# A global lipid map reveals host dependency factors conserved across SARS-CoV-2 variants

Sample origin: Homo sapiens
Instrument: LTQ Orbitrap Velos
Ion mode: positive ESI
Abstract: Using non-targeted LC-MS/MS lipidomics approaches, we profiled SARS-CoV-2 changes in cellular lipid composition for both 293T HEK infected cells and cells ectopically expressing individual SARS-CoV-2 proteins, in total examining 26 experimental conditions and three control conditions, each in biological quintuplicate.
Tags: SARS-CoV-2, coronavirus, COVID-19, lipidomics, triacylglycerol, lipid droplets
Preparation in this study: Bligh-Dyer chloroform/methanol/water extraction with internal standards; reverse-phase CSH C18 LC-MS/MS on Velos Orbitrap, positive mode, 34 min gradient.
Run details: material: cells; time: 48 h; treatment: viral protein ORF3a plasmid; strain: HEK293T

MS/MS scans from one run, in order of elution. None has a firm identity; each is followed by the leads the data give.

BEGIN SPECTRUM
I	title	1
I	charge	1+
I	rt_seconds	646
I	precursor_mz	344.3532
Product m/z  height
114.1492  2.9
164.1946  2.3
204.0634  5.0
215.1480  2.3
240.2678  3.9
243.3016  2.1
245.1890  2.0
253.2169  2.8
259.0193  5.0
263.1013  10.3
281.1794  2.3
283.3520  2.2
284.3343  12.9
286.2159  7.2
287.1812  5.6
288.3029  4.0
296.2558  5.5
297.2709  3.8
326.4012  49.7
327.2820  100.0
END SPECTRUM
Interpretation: Ion formula C21H46NO2+; adduct and structure open. A better scan would help confirm this. Much of the strong signal is not assigned to this ion.

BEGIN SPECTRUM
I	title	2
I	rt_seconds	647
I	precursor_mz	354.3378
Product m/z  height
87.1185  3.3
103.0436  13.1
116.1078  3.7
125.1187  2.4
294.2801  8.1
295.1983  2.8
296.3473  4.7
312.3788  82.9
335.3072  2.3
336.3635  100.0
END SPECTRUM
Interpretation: Tentative composition C22H44NO2+. A better scan would help confirm this. Much of the strong signal is not assigned to this ion.

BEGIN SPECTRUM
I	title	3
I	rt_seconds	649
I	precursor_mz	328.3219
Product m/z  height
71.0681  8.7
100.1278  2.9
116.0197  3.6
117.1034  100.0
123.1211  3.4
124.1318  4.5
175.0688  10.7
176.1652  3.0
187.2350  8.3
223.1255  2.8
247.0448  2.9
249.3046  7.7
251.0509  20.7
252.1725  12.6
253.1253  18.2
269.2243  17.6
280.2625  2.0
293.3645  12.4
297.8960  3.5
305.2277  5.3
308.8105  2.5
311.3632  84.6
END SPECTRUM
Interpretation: Ion formula C20H42NO2+; adduct and structure open. Much of the strong signal is not assigned to this ion.

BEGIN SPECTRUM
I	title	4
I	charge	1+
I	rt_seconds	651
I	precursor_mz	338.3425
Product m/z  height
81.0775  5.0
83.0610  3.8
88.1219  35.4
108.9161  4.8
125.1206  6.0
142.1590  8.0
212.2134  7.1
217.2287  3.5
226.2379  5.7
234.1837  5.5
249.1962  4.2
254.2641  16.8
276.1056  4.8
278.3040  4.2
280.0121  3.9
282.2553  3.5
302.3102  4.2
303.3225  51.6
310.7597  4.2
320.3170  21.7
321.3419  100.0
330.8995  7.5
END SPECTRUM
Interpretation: Tentative composition C22H44NO+. A better scan would help confirm this. Much of the strong signal is not assigned to this ion.

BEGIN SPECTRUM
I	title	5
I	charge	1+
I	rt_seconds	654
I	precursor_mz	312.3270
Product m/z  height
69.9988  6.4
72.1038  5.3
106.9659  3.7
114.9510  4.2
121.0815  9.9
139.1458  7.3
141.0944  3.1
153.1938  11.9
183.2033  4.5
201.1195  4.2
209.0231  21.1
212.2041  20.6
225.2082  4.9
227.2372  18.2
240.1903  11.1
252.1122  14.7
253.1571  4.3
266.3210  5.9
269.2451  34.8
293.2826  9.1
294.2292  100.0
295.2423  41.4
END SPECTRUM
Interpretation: Tentative composition C20H42NO+. A better scan would help confirm this. Much of the strong signal is not assigned to this ion.

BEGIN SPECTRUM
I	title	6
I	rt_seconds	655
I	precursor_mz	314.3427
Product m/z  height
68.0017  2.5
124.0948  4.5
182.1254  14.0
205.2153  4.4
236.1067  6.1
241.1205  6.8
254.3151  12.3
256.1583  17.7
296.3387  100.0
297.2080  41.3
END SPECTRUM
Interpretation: Tentative composition C20H44NO+. A better scan would help confirm this. Much of the strong signal is not assigned to this ion.

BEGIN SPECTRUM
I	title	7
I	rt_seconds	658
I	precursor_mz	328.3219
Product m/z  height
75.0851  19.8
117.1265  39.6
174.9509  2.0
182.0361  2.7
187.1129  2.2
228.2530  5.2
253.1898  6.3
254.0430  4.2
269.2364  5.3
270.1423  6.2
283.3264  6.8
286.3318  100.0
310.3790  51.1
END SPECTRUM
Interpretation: Ion formula C20H42NO2+; adduct and structure open. Much of the strong signal is not assigned to this ion.

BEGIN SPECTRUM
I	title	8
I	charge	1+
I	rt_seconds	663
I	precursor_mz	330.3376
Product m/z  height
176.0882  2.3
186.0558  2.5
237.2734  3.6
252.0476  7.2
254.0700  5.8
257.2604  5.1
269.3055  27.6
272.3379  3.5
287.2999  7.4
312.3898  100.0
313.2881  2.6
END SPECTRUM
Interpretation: Tentative composition C20H44NO2+. Much of the strong signal is not assigned to this ion.

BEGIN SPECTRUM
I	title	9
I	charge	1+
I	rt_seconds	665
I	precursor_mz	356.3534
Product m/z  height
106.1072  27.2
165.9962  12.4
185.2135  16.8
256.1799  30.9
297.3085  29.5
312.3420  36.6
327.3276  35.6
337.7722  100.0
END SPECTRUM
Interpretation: Ion formula C22H46NO2+; adduct and structure open.

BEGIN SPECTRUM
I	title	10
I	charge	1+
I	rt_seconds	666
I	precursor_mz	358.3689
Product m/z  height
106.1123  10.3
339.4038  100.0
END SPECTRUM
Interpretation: Ion formula C22H48NO2+; adduct and structure open. A better scan would help confirm this.

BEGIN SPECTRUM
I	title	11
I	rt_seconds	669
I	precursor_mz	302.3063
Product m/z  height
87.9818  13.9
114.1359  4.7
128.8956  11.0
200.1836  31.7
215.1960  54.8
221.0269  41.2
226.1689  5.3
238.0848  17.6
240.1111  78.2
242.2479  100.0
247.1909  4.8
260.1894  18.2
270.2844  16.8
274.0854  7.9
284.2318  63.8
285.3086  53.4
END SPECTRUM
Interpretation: Ion formula C18H40NO2+; adduct and structure open. Much of the strong signal is not assigned to this ion.

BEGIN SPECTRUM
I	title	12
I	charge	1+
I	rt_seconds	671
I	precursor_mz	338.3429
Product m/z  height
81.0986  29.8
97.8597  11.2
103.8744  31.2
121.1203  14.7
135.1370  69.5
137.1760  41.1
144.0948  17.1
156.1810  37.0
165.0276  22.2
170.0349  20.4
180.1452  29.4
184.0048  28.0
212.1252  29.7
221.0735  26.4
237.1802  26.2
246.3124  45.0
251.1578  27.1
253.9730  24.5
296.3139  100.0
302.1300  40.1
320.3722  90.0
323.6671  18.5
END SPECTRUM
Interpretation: Tentative composition C22H44NO+. A better scan would help confirm this. Much of the strong signal is not assigned to this ion.

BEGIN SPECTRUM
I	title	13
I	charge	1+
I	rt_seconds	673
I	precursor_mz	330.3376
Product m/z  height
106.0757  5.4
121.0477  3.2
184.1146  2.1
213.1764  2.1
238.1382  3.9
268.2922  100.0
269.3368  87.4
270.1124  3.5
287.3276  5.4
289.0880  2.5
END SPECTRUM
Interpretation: Tentative composition C20H44NO2+. Much of the strong signal is not assigned to this ion.

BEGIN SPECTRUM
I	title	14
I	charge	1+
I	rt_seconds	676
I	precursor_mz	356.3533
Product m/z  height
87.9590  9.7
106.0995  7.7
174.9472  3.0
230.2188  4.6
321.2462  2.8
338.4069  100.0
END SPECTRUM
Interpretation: Ion formula C22H46NO2+; adduct and structure open. Much of the strong signal is not assigned to this ion.

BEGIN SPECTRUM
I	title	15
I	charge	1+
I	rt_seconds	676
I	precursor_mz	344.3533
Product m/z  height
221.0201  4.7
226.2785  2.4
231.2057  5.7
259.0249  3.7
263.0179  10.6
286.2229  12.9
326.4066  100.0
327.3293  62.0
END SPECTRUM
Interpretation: Tentative composition C21H46NO2+. Much of the strong signal is not assigned to this ion.

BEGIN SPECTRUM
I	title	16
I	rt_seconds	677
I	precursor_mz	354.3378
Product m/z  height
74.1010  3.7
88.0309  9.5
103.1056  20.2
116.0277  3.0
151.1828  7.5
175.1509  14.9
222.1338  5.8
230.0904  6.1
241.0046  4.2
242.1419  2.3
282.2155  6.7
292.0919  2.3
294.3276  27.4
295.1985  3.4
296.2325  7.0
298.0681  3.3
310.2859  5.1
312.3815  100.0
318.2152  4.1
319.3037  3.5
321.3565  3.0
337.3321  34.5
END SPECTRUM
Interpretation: Tentative composition C22H44NO2+. A better scan would help confirm this. Much of the strong signal is not assigned to this ion.

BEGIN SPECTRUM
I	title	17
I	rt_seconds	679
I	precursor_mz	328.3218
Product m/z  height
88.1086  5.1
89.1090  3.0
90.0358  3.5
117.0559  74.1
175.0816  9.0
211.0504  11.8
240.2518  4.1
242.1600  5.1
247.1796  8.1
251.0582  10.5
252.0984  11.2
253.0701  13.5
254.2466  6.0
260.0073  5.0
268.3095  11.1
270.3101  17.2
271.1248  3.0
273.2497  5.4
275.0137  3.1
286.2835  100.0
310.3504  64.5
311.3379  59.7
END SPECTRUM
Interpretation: Tentative composition C20H42NO2+. Much of the strong signal is not assigned to this ion.

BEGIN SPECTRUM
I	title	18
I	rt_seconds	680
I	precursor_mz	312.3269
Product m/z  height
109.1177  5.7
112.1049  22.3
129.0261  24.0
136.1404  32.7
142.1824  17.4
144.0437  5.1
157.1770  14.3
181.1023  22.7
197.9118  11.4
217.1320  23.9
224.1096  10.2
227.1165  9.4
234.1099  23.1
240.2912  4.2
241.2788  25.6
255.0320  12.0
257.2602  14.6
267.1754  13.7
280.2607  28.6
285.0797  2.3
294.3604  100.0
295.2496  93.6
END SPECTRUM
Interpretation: Tentative composition C20H42NO+. A better scan would help confirm this. Much of the strong signal is not assigned to this ion.

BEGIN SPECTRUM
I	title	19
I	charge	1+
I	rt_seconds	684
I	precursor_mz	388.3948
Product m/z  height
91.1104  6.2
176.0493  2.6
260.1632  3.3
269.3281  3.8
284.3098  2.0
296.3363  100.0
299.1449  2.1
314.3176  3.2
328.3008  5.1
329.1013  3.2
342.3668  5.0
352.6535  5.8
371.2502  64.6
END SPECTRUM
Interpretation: Ion formula C27H50N+; adduct and structure open. Much of the strong signal is not assigned to this ion.

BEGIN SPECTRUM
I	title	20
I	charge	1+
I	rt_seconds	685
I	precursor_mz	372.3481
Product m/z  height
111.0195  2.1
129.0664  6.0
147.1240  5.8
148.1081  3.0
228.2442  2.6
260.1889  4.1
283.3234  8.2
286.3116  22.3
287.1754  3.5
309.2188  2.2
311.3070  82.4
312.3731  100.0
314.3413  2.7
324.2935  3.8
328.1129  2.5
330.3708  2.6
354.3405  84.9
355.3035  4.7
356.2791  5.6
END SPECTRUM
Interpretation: Tentative composition C22H46NO3+. Much of the strong signal is not assigned to this ion.

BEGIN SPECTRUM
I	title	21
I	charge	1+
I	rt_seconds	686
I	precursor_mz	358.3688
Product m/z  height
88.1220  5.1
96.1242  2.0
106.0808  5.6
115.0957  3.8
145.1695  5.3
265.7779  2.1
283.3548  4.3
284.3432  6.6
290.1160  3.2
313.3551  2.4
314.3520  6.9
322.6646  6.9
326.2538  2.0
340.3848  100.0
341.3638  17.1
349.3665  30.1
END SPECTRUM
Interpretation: Tentative composition C22H48NO2+. Much of the strong signal is not assigned to this ion.

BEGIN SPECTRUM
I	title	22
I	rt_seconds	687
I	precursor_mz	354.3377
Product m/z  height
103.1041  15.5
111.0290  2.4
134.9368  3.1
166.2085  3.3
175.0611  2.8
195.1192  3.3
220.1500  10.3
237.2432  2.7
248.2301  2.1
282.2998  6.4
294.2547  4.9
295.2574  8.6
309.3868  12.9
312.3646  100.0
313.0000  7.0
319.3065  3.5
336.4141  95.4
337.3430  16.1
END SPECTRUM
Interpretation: Tentative composition C22H44NO2+. A better scan would help confirm this. Much of the strong signal is not assigned to this ion.
